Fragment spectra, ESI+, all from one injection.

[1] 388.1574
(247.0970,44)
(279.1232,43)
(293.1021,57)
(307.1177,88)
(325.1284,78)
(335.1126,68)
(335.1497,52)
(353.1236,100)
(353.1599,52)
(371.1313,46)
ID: Precursor loses NH3 to 371.1313. tR 3.4 min.

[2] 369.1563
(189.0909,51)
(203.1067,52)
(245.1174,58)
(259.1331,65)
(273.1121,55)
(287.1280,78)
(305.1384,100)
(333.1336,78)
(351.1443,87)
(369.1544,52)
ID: C18H25O8+; most likely C18H24O8 as [M+H]+. No structure assigned. Estimated probability 0.87. tR 3.5 min.
Assigned peaks: m/z 369.1544 C18H25O8+ (precursor); m/z 351.1443 C18H23O7+ loss of H2O; m/z 333.1336 C18H21O6+ loss of 2 H2O; m/z 305.1384 C17H21O5+ loss of CH2O2 + H2O; m/z 287.1280 C17H19O4+ loss of CH6O4; m/z 273.1121 C16H17O4+ loss of C2H8O4; m/z 259.1331 C16H19O3+ loss of C2H6O5; m/z 245.1174 C15H17O3+ loss of C3H8O5; m/z 203.1067 C13H15O2+ loss of C5H10O6; m/z 189.0909 C12H13O2+ loss of C6H12O6

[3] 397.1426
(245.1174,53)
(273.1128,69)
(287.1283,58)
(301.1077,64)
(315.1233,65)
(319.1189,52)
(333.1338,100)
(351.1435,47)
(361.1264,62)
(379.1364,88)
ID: Likely calcium adduct ion: CaC17H29N2O4S+. Estimated probability 0.71. tR 3.5 min.

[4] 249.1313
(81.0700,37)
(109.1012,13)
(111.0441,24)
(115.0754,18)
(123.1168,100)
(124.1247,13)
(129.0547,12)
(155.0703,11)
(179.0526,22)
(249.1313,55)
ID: Small ions: 123.1168 C9H15+, 109.1012 C8H13+, 81.0700 C6H9+. tR 3.5 min.

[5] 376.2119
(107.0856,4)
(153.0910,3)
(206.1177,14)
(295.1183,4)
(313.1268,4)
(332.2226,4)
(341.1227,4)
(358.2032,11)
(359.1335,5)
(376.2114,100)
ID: C21H30NO5+; most likely C21H29NO5 as [M+H]+. No structure assigned. Estimated probability 0.74. tR 3.6 min.
Assigned peaks: m/z 376.2114 C21H30NO5+ (precursor); m/z 358.2032 C21H28NO4+ loss of H2O; m/z 332.2226 C20H30NO3+ loss of CO2; m/z 206.1177 C12H16NO2+ loss of C9H14O3; m/z 153.0910 C9H13O2+; m/z 107.0856 C8H11+

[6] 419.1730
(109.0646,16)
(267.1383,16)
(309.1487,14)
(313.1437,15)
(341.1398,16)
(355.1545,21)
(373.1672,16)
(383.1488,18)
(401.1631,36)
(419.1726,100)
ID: Precursor loses H2O to 401.1631, CH2O2 to 373.1672. tR 3.7 min.

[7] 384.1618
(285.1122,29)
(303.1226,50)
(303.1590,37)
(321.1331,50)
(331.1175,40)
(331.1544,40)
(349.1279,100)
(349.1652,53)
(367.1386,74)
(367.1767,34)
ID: Likely calcium adduct ion: CaC13H32N2O6S+. Estimated probability 0.72. tR 3.7 min.

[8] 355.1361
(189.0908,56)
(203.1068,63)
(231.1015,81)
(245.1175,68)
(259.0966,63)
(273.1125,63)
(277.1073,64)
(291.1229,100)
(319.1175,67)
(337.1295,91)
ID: Likely calcium adduct ion: CaC15H27N2O3S+. Estimated probability 0.66. tR 3.7 min.

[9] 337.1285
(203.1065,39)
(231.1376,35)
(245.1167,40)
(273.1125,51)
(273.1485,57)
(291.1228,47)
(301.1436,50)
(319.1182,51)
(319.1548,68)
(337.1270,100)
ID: Composition C17H21O7+; not identified further. Estimated probability 0.98. tR 3.7 min.
Assigned peaks: m/z 337.1270 C17H21O7+ (precursor); m/z 319.1182 C17H19O6+ loss of H2O; m/z 291.1228 C16H19O5+ loss of CH2O2; m/z 273.1125 C16H17O4+ loss of CH2O2 + H2O; m/z 245.1167 C15H17O3+ loss of C2H4O4; m/z 231.1376 C15H19O2+ loss of C2H2O5; m/z 203.1065 C13H15O2+ loss of C4H6O5

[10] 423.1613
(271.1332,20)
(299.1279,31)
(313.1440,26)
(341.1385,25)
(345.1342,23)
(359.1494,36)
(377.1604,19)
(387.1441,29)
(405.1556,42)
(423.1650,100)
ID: Likely calcium adduct ion: CaC16H33NO7S+. A better scan would help confirm this. Estimated probability 0.77. tR 3.7 min.

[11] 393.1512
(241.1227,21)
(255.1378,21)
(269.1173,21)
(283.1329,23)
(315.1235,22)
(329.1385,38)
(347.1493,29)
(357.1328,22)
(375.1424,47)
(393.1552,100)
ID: Likely calcium adduct ion: CaC15H31NO6S+. Estimated probability 0.52. tR 3.7 min.

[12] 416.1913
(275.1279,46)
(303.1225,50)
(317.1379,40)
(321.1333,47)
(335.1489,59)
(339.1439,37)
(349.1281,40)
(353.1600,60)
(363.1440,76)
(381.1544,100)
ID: C19H30NO9+; most likely C19H26O9 as [M+NH4]+. No structure assigned. Estimated probability 0.89. tR 3.8 min.
Assigned peaks: m/z 381.1544 C19H25O8+ loss of H2O + NH3; m/z 363.1440 C19H23O7+ loss of 2 H2O + NH3; m/z 353.1600 C18H25O7+ loss of CH5NO2; m/z 349.1281 C18H21O7+ loss of CH9NO2; m/z 339.1439 C17H23O7+ loss of C2H7NO2; m/z 335.1489 C18H23O6+ loss of CH7NO3; m/z 321.1333 C17H21O6+ loss of C2H9NO3; m/z 317.1379 C18H21O5+ loss of CH9NO4; m/z 303.1225 C17H19O5+ loss of C2H11NO4; m/z 275.1279 C16H19O4+ loss of C3H11NO5

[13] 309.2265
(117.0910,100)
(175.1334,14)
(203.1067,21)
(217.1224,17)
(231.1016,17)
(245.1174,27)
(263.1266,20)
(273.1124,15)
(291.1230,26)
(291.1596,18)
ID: C15H33O6+; most likely C15H32O6 as [M+H]+. No structure assigned. Much of the strong signal is not assigned to this ion. tR 3.8 min.

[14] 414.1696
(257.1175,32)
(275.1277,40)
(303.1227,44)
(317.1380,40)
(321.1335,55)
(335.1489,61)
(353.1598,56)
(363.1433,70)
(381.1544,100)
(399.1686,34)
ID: Likely metal adduct ion. A better scan would help confirm this. Estimated probability 0.67. tR 3.8 min.

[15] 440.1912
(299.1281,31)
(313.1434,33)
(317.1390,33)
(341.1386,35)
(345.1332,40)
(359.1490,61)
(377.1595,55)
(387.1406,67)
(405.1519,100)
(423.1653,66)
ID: Composition C21H30NO9+; not identified further. Estimated probability 1.00. tR 3.9 min.
Assigned peaks: m/z 423.1653 C21H27O9+ loss of NH3; m/z 377.1595 C20H25O7+ loss of CH5NO2; m/z 359.1490 C20H23O6+ loss of CH7NO3; m/z 345.1332 C19H21O6+ loss of C2H9NO3; m/z 341.1386 C20H21O5+ loss of CH9NO4; m/z 317.1390 C18H21O5+ loss of C3H9NO4; m/z 313.1434 C19H21O4+ loss of C2H9NO5; m/z 299.1281 C18H19O4+ loss of C3H11NO5

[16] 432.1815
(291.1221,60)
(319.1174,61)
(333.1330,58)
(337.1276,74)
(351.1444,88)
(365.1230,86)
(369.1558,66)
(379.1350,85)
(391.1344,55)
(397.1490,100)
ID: Likely metal adduct ion. Estimated probability 0.61. tR 3.9 min.

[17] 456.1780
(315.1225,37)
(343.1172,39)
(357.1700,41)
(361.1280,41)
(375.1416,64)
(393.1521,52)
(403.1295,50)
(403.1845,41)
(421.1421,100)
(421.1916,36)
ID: Likely metal adduct ion. Estimated probability 0.55. tR 3.9 min.

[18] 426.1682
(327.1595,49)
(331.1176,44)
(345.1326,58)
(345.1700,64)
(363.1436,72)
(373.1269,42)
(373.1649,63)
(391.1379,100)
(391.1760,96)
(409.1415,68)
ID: Precursor loses NH3 to 409.1415. tR 3.9 min.

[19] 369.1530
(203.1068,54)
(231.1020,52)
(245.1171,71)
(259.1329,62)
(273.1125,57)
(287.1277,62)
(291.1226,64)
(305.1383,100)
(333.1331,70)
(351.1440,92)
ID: C18H25O8+; most likely C18H24O8 as [M+H]+. No structure assigned. A better scan would help confirm this. Estimated probability 0.87. tR 3.9 min.
Assigned peaks: m/z 351.1440 C18H23O7+ loss of H2O; m/z 333.1331 C18H21O6+ loss of 2 H2O; m/z 305.1383 C17H21O5+ loss of CH2O2 + H2O; m/z 291.1226 C16H19O5+ loss of C2H6O3; m/z 287.1277 C17H19O4+ loss of CH6O4; m/z 273.1125 C16H17O4+ loss of C2H8O4; m/z 259.1329 C16H19O3+ loss of C2H6O5; m/z 245.1171 C15H17O3+ loss of C3H8O5; m/z 231.1020 C14H15O3+ loss of C4H10O5; m/z 203.1068 C13H15O2+ loss of C5H10O6

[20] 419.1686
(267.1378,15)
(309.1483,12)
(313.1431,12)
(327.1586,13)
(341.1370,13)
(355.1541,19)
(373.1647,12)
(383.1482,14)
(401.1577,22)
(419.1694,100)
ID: C22H27O8+; most likely C22H26O8 as [M+H]+. No structure assigned. Estimated probability 0.71. tR 3.9 min.
Assigned peaks: m/z 419.1694 C22H27O8+ (precursor); m/z 401.1577 C22H25O7+ loss of H2O; m/z 383.1482 C22H23O6+ loss of 2 H2O; m/z 373.1647 C21H25O6+ loss of CH2O2; m/z 355.1541 C21H23O5+ loss of CH2O2 + H2O; m/z 341.1370 C20H21O5+ loss of C2H6O3; m/z 327.1586 C20H23O4+ loss of C2H4O4; m/z 313.1431 C19H21O4+ loss of C3H6O4; m/z 309.1483 C20H21O3+ loss of C2H6O5; m/z 267.1378 C18H19O2+ loss of C4H8O6

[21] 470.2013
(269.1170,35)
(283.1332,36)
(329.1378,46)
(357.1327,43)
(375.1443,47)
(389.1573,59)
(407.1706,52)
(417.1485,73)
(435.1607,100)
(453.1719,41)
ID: Composition C22H32NO10+; not identified further. Estimated probability 0.99. tR 4.0 min.
Assigned peaks: m/z 407.1706 C21H27O8+ loss of CH5NO2; m/z 375.1443 C20H23O7+ loss of C2H9NO3; m/z 357.1327 C20H21O6+ loss of C2H11NO4; m/z 329.1378 C19H21O5+ loss of C3H11NO5

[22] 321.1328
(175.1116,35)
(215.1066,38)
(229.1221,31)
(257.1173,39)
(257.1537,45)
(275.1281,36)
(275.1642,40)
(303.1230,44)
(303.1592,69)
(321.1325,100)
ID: C17H21O6+; most likely C17H20O6 as [M+H]+. No structure assigned. Estimated probability 0.88. tR 4.0 min.
Assigned peaks: m/z 321.1325 C17H21O6+ (precursor); m/z 303.1230 C17H19O5+ loss of H2O; m/z 275.1281 C16H19O4+ loss of CH2O2; m/z 257.1173 C16H17O3+ loss of CH2O2 + H2O; m/z 229.1221 C15H17O2+ loss of C2H4O4; m/z 215.1066 C14H15O2+ loss of C3H6O4; m/z 175.1116 C12H15O+ loss of C5H6O5

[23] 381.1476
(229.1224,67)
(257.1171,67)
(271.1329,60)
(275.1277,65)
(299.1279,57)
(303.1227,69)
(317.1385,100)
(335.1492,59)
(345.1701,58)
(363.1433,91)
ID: Likely calcium adduct ion: CaC14H31NO6S+. Estimated probability 0.60. tR 4.0 min.

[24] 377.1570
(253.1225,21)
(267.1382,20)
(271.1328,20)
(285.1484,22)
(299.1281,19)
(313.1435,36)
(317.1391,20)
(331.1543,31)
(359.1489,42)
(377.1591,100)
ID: C20H25O7+; most likely C20H24O7 as [M+H]+. No structure assigned. Estimated probability 0.75. tR 4.0 min.
Assigned peaks: m/z 377.1591 C20H25O7+ (precursor); m/z 359.1489 C20H23O6+ loss of H2O; m/z 331.1543 C19H23O5+ loss of CH2O2; m/z 317.1391 C18H21O5+ loss of C2H4O2; m/z 313.1435 C19H21O4+ loss of CH2O2 + H2O; m/z 299.1281 C18H19O4+ loss of C2H6O3; m/z 285.1484 C18H21O3+ loss of C2H4O4; m/z 271.1328 C17H19O3+ loss of C3H6O4; m/z 267.1382 C18H19O2+ loss of C2H6O5; m/z 253.1225 C17H17O2+ loss of C3H8O5
Chance of each structure for C20H24O7 [M+H]+: Ailanthone, C=C1C(O)C2(O)OCC34C(CC5C(C)=CC(=O)C(O)C5(C)C23)OC(=O)CC14: 0.07; CC1C(=O)OC2CC34C5CC(C(C)(C)C)C36CC(=O)OC6OC4(C(=O)O5)C21: 0.05; Shinjudilactone, CC1=CC(=O)C(O)C2(C)C1CC1OC(=O)CC3C(C)C4(O)C(=O)OCC13C42: 0.05; none of these: 0.83

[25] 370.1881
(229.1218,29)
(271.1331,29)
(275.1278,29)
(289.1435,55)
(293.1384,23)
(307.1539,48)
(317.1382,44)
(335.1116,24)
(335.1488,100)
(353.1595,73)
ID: Likely calcium adduct ion: CaC17H32NO5+. Estimated probability 0.62. tR 4.0 min.

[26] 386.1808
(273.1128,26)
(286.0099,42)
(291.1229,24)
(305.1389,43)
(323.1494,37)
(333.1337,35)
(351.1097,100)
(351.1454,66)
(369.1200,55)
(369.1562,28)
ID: C18H28NO8+; most likely C18H24O8 as [M+NH4]+. No structure assigned. Estimated probability 1.00. tR 4.1 min.
Assigned peaks: m/z 369.1562 C18H25O8+ loss of NH3; m/z 351.1454 C18H23O7+ loss of H2O + NH3; m/z 333.1337 C18H21O6+ loss of 2 H2O + NH3; m/z 323.1494 C17H23O6+ loss of CH5NO2; m/z 305.1389 C17H21O5+ loss of CH7NO3; m/z 291.1229 C16H19O5+ loss of C2H9NO3; m/z 273.1128 C16H17O4+ loss of C2H11NO4

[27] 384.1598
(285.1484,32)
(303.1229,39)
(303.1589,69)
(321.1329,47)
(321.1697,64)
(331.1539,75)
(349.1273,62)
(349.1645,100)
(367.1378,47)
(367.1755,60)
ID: Likely calcium adduct ion: CaC13H32N2O6S+. Estimated probability 0.72. tR 4.1 min.

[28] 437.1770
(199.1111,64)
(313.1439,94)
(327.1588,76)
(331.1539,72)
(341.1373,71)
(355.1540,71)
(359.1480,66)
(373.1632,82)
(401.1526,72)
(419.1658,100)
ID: C22H29O9+; most likely C22H28O9 as [M+H]+. No structure assigned. Estimated probability 0.85. tR 4.3 min.
Assigned peaks: m/z 373.1632 C21H25O6+ loss of CH2O2 + H2O; m/z 359.1480 C20H23O6+ loss of C2H6O3; m/z 355.1540 C21H23O5+ loss of CH6O4; m/z 341.1373 C20H21O5+ loss of C2H8O4; m/z 331.1539 C19H23O5+ loss of C3H6O4; m/z 327.1588 C20H23O4+ loss of C2H6O5; m/z 313.1439 C19H21O4+ loss of C3H8O5; m/z 199.1111 C14H15O+

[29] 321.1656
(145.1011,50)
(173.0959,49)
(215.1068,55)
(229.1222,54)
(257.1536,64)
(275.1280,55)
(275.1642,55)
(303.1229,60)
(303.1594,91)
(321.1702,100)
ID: Small ions: 145.1011 C11H13+. tR 4.3 min.

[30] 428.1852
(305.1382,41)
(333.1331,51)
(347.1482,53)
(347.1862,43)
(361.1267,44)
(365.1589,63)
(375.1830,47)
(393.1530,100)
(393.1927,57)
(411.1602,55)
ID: Likely metal adduct ion. Estimated probability 0.55. tR 4.3 min.

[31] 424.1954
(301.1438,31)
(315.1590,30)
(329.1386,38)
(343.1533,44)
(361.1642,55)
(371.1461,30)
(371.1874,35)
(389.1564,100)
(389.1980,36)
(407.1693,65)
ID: C21H30NO8+; most likely C21H26O8 as [M+NH4]+. No structure assigned. Estimated probability 0.94. tR 4.4 min.
Assigned peaks: m/z 407.1693 C21H27O8+ loss of NH3; m/z 361.1642 C20H25O6+ loss of CH5NO2; m/z 343.1533 C20H23O5+ loss of CH7NO3; m/z 329.1386 C19H21O5+ loss of C2H9NO3; m/z 315.1590 C19H23O4+ loss of C2H7NO4; m/z 301.1438 C18H21O4+ loss of C3H9NO4

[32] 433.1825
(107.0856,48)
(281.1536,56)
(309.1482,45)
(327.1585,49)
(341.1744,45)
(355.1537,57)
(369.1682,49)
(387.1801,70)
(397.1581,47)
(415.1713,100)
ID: Tentative composition C21H30NaO8+. Estimated probability 0.79. tR 4.5 min.
Assigned peaks: m/z 415.1713 C21H28NaO7+ loss of H2O; m/z 369.1682 C20H26NaO5+ loss of CH2O2 + H2O; m/z 355.1537 C21H23O5+ loss of H7NaO3; m/z 341.1744 C21H25O4+ loss of H5NaO4; m/z 309.1482 C20H21O3+ loss of CH9NaO5; m/z 281.1536 C19H21O2+ loss of C2H9NaO6; m/z 107.0856 C8H11+

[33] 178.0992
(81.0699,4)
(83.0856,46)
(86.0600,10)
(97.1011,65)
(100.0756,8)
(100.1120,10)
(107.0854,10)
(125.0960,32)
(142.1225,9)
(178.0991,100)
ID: Tentatively 8-chlorooctanamide, NC(=O)CCCCCCCCl (C8H16ClNO, [M+H]+). Class: Fatty Acyls. Estimated probability 0.64. tR 4.5 min.
Assigned peaks: m/z 178.0991 C8H17ClNO+ (precursor); m/z 142.1225 C8H16NO+ loss of HCl; m/z 100.1120 C6H14N+ loss of C2H3ClO; m/z 100.0756 C5H10NO+ loss of C3H7Cl; m/z 97.1011 C7H13+ loss of CH4ClNO; m/z 86.0600 C4H8NO+ loss of C4H9Cl; m/z 83.0856 C6H11+ loss of C2H6ClNO; m/z 81.0699 C6H9+ loss of C2H8ClNO
Chance of each structure for C8H16ClNO [M+H]+: 8-chlorooctanamide, NC(=O)CCCCCCCCl: 0.64; none of these: 0.36

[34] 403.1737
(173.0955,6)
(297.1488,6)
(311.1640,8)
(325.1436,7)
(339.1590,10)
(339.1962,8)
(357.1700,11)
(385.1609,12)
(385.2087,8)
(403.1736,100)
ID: Tentative composition C22H27O7+. A better scan would help confirm this. Estimated probability 0.81. tR 4.5 min.
Assigned peaks: m/z 403.1736 C22H27O7+ (precursor); m/z 357.1700 C21H25O5+ loss of CH2O2; m/z 339.1590 C21H23O4+ loss of CH2O2 + H2O; m/z 325.1436 C20H21O4+ loss of C2H6O3; m/z 311.1640 C20H23O3+ loss of C2H4O4; m/z 297.1488 C19H21O3+ loss of C3H6O4; m/z 173.0955 C12H13O+

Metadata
Source given for the study: environmental samples
Mass spectrometer: Q Exactive
Preparation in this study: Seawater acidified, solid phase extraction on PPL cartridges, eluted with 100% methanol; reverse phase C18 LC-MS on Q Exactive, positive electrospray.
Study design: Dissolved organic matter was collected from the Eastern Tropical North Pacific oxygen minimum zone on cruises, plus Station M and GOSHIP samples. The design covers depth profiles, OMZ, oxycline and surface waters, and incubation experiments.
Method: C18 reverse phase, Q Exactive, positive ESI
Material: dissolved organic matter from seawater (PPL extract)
Extract: solid phase extraction (PPL), methanol
Study: Lab ETNP 2017 and 2018
Accession: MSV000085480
